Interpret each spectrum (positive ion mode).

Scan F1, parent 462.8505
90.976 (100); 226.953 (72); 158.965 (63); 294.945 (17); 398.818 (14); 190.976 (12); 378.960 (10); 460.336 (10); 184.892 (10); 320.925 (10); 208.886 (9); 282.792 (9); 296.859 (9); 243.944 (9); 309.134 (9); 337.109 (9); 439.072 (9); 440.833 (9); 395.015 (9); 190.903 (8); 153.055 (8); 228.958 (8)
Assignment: Best ion formula, uncertain: C17H7BrCl2KO4+. A better scan would help confirm this. Some main peaks are unassigned, so the spectrum may be mixed. RT = 13.8 min

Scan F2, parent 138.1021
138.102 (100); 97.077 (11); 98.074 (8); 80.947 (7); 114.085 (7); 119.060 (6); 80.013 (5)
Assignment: Best ion formula, uncertain: C7H12N3+. A better scan would help confirm this. RT = 14.0 min

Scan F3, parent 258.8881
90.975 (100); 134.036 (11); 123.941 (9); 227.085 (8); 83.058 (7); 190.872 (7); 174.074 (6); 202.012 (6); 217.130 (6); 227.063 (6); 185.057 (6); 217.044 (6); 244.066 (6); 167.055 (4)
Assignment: Likely salt cluster ion: CH5O4Cl2Na3K+. A better scan would help confirm this. (p = 0.94). RT = 14.0 min

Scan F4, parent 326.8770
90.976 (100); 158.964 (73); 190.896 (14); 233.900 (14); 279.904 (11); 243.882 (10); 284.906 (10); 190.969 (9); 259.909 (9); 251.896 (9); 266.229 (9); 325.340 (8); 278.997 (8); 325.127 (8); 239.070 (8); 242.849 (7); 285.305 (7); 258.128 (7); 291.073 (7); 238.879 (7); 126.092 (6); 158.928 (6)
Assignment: Likely salt cluster ion: C2H6O6Cl2Na4K+. A better scan would help confirm this. (p = 0.93). RT = 13.9 min

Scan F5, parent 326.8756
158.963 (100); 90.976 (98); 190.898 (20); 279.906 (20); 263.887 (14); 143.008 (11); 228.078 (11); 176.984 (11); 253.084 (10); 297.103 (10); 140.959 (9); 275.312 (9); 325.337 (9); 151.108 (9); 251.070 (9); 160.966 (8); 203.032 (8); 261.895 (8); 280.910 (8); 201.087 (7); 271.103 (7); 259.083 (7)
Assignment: Likely salt cluster ion: C2H6O6Cl2Na4K+. A better scan would help confirm this. (p = 0.93). RT = 13.9 min

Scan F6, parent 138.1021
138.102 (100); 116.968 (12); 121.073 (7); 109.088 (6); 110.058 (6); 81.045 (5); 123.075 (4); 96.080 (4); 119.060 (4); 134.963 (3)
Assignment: Best ion formula, uncertain: C7H12N3+. RT = 13.9 min

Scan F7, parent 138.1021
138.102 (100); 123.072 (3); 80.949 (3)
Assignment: Best ion formula, uncertain: C7H12N3+. A better scan would help confirm this. RT = 14.0 min

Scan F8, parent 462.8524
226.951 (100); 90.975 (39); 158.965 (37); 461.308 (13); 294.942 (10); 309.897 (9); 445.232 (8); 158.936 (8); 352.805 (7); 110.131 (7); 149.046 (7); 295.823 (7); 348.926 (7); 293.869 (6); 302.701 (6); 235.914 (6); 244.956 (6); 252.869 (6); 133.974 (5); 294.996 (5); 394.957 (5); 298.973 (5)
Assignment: Best ion formula, uncertain: C17H7BrCl2KO4+. A better scan would help confirm this. RT = 13.9 min

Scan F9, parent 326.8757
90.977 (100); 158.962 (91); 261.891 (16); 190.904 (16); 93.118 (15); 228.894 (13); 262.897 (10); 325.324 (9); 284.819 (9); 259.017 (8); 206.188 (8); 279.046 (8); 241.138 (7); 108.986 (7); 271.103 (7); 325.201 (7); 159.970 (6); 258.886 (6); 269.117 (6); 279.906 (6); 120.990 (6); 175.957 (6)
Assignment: Likely salt cluster ion: C2H6O6Cl2Na4K+. A better scan would help confirm this. (p = 0.93). RT = 13.9 min

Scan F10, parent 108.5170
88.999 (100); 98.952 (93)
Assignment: Reads as inorganic or metal-containing ion. A better scan would help confirm this. (p = 0.73). RT = 13.9 min

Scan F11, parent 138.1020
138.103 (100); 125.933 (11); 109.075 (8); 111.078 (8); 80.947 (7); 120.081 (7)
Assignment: Best ion formula, uncertain: C7H12N3+. RT = 13.9 min

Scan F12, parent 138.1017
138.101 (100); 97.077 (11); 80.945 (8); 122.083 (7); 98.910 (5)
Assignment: Best ion formula, uncertain: C7H12N3+. A better scan would help confirm this. (p = 0.85). RT = 13.9 min.
Peak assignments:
97.077 C5H9N2+
138.101 C7H12N3+ (precursor)

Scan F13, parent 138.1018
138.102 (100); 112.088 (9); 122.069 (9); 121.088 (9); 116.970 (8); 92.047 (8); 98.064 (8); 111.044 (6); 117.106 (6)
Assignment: Best ion formula, uncertain: C7H12N3+. A better scan would help confirm this. RT = 14.0 min

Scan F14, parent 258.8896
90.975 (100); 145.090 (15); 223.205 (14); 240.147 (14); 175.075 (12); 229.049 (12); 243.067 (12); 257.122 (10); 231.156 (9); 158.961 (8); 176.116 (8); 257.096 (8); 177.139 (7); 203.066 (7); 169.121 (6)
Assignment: Likely salt cluster ion: CH5O4Cl2Na3K+. A better scan would help confirm this. (p = 0.94). RT = 14.0 min

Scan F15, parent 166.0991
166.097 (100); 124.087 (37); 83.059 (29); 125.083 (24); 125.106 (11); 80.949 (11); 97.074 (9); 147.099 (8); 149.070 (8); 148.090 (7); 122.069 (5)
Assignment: Best ion formula, uncertain: C8H12N3O+. A better scan would help confirm this. (p = 0.73). RT = 13.9 min.
Peak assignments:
83.059 C4H7N2+
124.087 C6H10N3+
149.070 C8H9N2O+
166.097 C8H12N3O+ (precursor)

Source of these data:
Species: Citrus sinensis
Instrument: maXis 4G
Preparation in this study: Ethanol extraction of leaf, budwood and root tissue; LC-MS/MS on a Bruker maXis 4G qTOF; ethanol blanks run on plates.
Run details: material: Roots; strain: Ruby Red scion; disease rating: 2; health: Survivor; setting: orchard grove; extract: ethanol; genotype: rootstock 897 (Cleo x Flying Dragon Trifoliate)
Study: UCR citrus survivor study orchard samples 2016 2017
